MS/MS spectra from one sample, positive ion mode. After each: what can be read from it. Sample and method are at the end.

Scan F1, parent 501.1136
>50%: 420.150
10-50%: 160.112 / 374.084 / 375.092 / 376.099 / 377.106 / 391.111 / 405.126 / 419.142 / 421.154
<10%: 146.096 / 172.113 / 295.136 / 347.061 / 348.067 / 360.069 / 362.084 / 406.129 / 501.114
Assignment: Ion formula probably C24H25N2O6S2+. (p = 0.69). Retention 44 s.
Peak assignments: m/z 501.114 precursor | m/z 420.150 C24H22NO6+ (H3NS2 lost) | m/z 419.142 C24H23N2O3S+ (H2O3S lost) | m/z 405.126 C23H21N2O3S+ (CH4O3S lost) | m/z 391.111 C22H19N2O3S+ | m/z 376.099 C22H18NO3S+ | m/z 374.084 C22H16NO3S+ | m/z 362.084 C21H16NO3S+ | m/z 360.069 C21H14NO3S+ | m/z 172.113 C12H14N+ | m/z 160.112 C11H14N+ | m/z 146.096 C10H12N+

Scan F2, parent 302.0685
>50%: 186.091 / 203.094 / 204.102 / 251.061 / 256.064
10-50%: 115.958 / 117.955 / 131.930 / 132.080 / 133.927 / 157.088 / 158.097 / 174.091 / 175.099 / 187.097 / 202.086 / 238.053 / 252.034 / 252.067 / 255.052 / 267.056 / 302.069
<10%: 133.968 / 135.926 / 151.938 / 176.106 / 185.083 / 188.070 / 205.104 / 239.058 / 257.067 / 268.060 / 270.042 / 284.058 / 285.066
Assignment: Losses from the precursor: CH2O2 to 256.064, CH2O2 + H2O to 238.053. Tentative formulas, best first: C12H16NO6S+ (87% of fragment height). The first would be C12H15NO6S as [M+H]+. Under C12H16NO6S+: fragment formulas: 284.058 C12H14NO5S+, 270.042 C11H12NO5S+, 256.064 C11H14NO4S+, 252.034 C11H10NO4S+, 238.053 C11H12NO3S+, 204.102 C12H14NO2+, 203.094 C9H15O5+, 202.086 C12H12NO2+, 188.070 C11H10NO2+, 185.083 C9H13O4+, 176.106 C11H14NO+, 158.097 C11H12N+, 157.088 C8H13O3+, 132.080 C9H10N+. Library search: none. Retention 122 s.

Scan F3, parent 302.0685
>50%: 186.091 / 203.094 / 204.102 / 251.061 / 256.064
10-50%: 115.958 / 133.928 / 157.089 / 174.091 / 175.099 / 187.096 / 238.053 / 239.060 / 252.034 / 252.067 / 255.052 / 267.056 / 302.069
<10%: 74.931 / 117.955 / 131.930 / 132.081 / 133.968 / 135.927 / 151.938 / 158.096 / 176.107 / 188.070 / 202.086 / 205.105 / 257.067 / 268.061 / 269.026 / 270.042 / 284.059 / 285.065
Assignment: Losses from the precursor: CH2O2 to 256.064, CH2O2 + H2O to 238.053. Tentative formulas, best first: C12H16NO6S+ (91% of fragment height). The first would be C12H15NO6S as [M+H]+. Under C12H16NO6S+: peaks explained: 284.059 C12H14NO5S+, 270.042 C11H12NO5S+, 256.064 C11H14NO4S+, 252.034 C11H10NO4S+, 238.053 C11H12NO3S+, 204.102 C12H14NO2+, 203.094 C9H15O5+, 202.086 C12H12NO2+, 188.070 C11H10NO2+, 176.107 C11H14NO+, 158.096 C11H12N+, 132.081 C9H10N+. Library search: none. Retention 147 s.

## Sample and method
Source given for the study: environmental samples
Method: carbonyl derivatization
Data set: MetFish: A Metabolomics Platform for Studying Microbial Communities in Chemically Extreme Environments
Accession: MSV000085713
